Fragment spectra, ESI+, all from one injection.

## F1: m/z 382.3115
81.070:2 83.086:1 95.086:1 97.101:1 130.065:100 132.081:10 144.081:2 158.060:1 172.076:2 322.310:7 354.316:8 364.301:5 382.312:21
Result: Formula candidates: C26H40NO+ (100% of fragment height). If C26H40NO+: assigned ions: 364.301 C26H38N+, 354.316 C25H40N+, 132.081 C9H10N+, 130.065 C9H8N+. It comes off at 450 s.

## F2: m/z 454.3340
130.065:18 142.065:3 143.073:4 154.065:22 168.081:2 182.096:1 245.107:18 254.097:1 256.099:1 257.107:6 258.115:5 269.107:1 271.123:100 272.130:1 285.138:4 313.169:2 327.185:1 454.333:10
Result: Formula candidates: C26H48NO3S+ (92% of fragment height). If right, neutral C26H47NO3S, [M+H]+. If C26H48NO3S+: peaks explained: 258.115 C12H20NO3S+, 154.065 C11H8N+, 130.065 C9H8N+. It comes off at 454 s.

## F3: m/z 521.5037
81.070:2 83.086:1 86.097:100[C5H12N+] 95.086:3 97.101:1 103.123:8[C5H15N2+] 109.101:1 155.143:2 240.232:17[C15H30NO+] 257.259:42[C15H33N2O+] 268.263:7[C17H34NO+] 285.290:17[C17H37N2O+] 294.278:5[C19H36NO+] 296.294:5[C19H38NO+] 311.305:11[C19H39N2O+] 313.321:11[C19H41N2O+] 322.310:6[C21H40NO+] 322.347:3 339.337:16[C21H43N2O+] 350.342:15[C23H44NO+] 367.368:36[C23H47N2O+] 376.268:2 408.294:3 521.504:57[precursor]
Result: Tentative composition C33H65N2O2+. It comes off at 454 s.

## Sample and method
Organism or sample type: Homo sapiens
Instrument: Q Exactive
Method: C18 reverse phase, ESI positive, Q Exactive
Material: tooth powder
Extract: methanol-water (1:1)
Clinical group: no disease reported
Title: phase2 1000 teeth
Keywords: Teeth, Stains
